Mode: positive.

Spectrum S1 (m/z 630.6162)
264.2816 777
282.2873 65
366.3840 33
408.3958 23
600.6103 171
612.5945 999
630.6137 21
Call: Tentative composition C42H80NO2+. This scan alone may not settle the call. Much of the strong signal is not assigned to this ion. Observed at 24.4 min.

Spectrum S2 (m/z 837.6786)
146.9816 108 C2H5NaO4P+
614.6225 24
632.6339 24
654.6149 999
778.6075 466 C44H86NNaO6P+ loss of C3H9N
837.6827 40 precursor
Call: Likely the lipid SM 42:1;O2 (C47H95N2O6P, [M+Na]+). Estimated probability 0.83. Observed at 24.2 min.

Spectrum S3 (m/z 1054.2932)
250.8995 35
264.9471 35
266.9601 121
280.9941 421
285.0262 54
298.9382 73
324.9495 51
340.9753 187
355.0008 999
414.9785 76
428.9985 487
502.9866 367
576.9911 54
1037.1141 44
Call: Likely siloxane background ion. This scan alone may not settle the call. Estimated probability 0.93. Observed at 25.0 min.

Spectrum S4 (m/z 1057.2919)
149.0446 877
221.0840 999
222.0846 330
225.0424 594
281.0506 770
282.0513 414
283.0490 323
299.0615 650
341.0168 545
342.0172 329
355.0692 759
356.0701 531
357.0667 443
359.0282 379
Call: Small ions: 149.0446 C5H9O5+. Observed at 25.0 min.

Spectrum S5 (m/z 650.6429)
95.0853 29
109.1010 24
266.2843 207 C18H36N+
268.2999 27
284.2946 416 C18H38NO+
302.3052 78 C18H40NO2+
349.3461 20
366.3727 28
614.6231 76 C42H80NO+ loss of 2 H2O
632.6337 999 C42H82NO2+ loss of H2O
650.6462 23 precursor
Call: A weak lead: Cer 42:1;O2, C42H83NO3, [M+H]+. Estimated probability 0.67. Observed at 24.7 min.

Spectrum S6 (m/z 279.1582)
149.0231 999 C8H5O3+
279.1548 29
Call: C16H23O4+; most likely C16H22O4 as [M+H]+. No structure assigned. Class: Benzene and substituted derivatives. Estimated probability 0.77. Observed at 25.6 min.
Candidates for C16H22O4 [M+H]+, with the chance of each: Dibutyl phthalate, CCCCOC(=O)c1ccccc1C(=O)OCCCC (0.27); Diisobutyl phthalate, CC(C)COC(=O)c1ccccc1C(=O)OCC(C)C (0.06); Octyl hydrogen phthalate, CCCCCCCCOC(=O)c1ccccc1C(=O)O (0.05); not listed (0.62)

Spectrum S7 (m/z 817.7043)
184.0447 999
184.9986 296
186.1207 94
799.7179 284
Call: Tentative composition C47H96N2O6P+. What was isolated is the M+2 isotope of that ion. Observed at 24.4 min.

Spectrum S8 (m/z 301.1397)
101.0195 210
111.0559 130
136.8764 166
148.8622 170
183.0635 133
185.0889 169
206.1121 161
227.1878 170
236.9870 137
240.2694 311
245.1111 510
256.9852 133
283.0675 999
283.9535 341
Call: Tentative composition C16H22NaO4+. This scan alone may not settle the call. Observed at 25.5 min.

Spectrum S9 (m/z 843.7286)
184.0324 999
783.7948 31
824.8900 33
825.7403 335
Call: Tentative composition C49H100N2O6P+. This scan alone may not settle the call. Observed at 25.1 min.

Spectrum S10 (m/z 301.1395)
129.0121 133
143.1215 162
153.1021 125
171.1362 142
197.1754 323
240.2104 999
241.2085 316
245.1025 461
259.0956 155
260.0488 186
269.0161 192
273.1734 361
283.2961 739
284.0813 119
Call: Ion formula C16H22NaO4+; adduct and structure open. Another ion of the same compound would help confirm this. Observed at 24.1 min.

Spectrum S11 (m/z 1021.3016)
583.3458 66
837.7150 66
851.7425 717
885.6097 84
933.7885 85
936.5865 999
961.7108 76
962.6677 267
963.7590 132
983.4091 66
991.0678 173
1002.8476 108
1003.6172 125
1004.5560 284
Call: Tentative composition C47H54N2NaO22+. Another ion of the same compound would help confirm this. Much of the strong signal is not assigned to this ion. Observed at 24.7 min.

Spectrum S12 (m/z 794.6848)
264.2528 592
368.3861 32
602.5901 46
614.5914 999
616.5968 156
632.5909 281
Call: Ion formula C48H92NO7+; adduct and structure open. This scan alone may not settle the call. Observed at 24.4 min.

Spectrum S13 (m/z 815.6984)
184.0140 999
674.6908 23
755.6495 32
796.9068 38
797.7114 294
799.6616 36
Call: Ion formula C47H96N2O6P+; adduct and structure open. This scan alone may not settle the call. Observed at 24.8 min.

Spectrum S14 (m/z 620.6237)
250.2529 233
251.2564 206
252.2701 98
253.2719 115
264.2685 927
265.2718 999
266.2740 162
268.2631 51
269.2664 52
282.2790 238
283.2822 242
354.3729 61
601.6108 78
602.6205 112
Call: Tentative composition C41H80NO2+. What was isolated is the M+2 isotope of that ion. Observed at 24.9 min.

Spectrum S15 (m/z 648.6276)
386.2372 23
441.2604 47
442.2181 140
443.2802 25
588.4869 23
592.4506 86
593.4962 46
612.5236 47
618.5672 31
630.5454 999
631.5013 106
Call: Ion formula C42H82NO3+; adduct and structure open. This scan alone may not settle the call. Much of the strong signal is not assigned to this ion. Observed at 24.6 min.

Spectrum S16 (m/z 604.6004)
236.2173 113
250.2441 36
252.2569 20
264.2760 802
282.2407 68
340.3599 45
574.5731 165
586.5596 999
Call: Ion formula C40H78NO2+; adduct and structure open. This scan alone may not settle the call. Much of the strong signal is not assigned to this ion. Observed at 24.5 min.

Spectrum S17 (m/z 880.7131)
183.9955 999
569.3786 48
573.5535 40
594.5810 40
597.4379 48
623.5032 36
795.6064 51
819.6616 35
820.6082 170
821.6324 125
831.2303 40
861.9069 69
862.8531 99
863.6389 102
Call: Tentative composition C52H99NO7P+. This scan alone may not settle the call. Observed at 24.9 min.

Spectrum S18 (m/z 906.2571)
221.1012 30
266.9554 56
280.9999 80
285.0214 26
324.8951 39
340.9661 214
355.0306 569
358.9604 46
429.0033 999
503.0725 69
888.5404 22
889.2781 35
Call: Likely siloxane background ion. This scan alone may not settle the call. Estimated probability 0.93. Observed at 24.2 min.

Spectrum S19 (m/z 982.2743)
280.9794 880
282.0188 351
282.9432 306
341.0128 444 C13H9O11+
342.8899 164
354.9747 563
356.0284 273
357.0335 252
428.9741 999
430.0775 602
431.1132 716 C25H19O7+
502.9944 480 C17H11O18+
503.9829 449
505.0055 671
Call: Tentative composition C43H52NO25+. This scan alone may not settle the call. Estimated probability 0.69. Observed at 24.6 min.

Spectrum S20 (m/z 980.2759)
221.1037 60
264.9982 35
267.0067 86
281.0436 651 C16H9O5+
299.0569 123
324.9854 67
341.0208 324
355.0500 428
358.9630 72
415.0446 127
429.0391 999
502.2660 44
503.1019 739
963.2524 52 C45H48NaO22+ loss of NH3
Call: C45H51NNaO22+; most likely C45H51NO22 as [M+Na]+. No structure assigned. This scan alone may not settle the call. Estimated probability 0.80. Observed at 24.6 min.

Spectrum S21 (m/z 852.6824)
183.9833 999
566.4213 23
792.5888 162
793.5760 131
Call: Tentative composition C50H95NO7P+. This scan alone may not settle the call. Much of the strong signal is not assigned to this ion. Observed at 24.0 min.

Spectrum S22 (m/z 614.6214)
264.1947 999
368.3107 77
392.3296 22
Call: Tentative composition C42H80NO+. This scan alone may not settle the call. Much of the strong signal is not assigned to this ion. Observed at 25.3 min.

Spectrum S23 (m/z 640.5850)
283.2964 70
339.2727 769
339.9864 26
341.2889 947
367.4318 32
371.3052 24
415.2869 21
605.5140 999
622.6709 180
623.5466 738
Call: Tentative composition C39H78NO5+. This scan alone may not settle the call. Much of the strong signal is not assigned to this ion. Observed at 24.2 min.

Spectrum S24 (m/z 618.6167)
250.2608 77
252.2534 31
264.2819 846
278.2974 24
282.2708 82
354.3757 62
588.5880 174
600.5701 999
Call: Likely inorganic or metal-containing ion. Estimated probability 0.80. Observed at 24.8 min.

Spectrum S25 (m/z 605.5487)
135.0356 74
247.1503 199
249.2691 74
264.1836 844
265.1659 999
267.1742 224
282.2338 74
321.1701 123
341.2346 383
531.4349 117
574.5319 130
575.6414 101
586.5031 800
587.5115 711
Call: Ion formula C39H73O4+; adduct and structure open. This scan alone may not settle the call. Much of the strong signal is not assigned to this ion. Observed at 24.3 min.

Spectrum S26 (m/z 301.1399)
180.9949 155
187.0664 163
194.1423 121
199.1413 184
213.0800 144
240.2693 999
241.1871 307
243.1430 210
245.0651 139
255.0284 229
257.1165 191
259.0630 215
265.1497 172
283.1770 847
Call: Tentative composition C16H22NaO4+. Observed at 24.6 min.

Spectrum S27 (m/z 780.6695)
250.2134 68
264.2389 600
354.3449 32
588.5594 46
600.5560 999 C36H74NO5+
602.5846 161 C40H76NO2+
618.5660 288 C36H76NO6+
655.5829 46
737.5175 40
745.6230 29
Call: C47H90NO7+; most likely C47H91NO8 as [M+H-H2O]+. No structure assigned. Class: Sphingolipids. This scan alone may not settle the call. Estimated probability 0.92. Observed at 24.0 min.

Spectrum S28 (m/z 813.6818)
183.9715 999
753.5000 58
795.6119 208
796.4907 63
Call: Ion formula C47H94N2O6P+; adduct and structure open. This scan alone may not settle the call. Much of the strong signal is not assigned to this ion. Observed at 23.9 min.

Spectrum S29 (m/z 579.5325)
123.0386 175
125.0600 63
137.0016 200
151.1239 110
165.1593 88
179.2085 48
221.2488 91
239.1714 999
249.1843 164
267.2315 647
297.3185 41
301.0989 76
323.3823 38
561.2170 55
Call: Ion formula C37H71O4+; adduct and structure open. This scan alone may not settle the call. Observed at 24.1 min.

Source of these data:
Organism: Homo sapiens
Acquired on: LTQ Velos ETD
Study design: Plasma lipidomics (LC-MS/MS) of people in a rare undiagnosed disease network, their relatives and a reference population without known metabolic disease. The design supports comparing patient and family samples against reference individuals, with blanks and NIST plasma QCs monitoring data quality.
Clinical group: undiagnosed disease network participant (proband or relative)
Material: blood plasma
Method: LC-MS/MS lipidomics positive mode
Study: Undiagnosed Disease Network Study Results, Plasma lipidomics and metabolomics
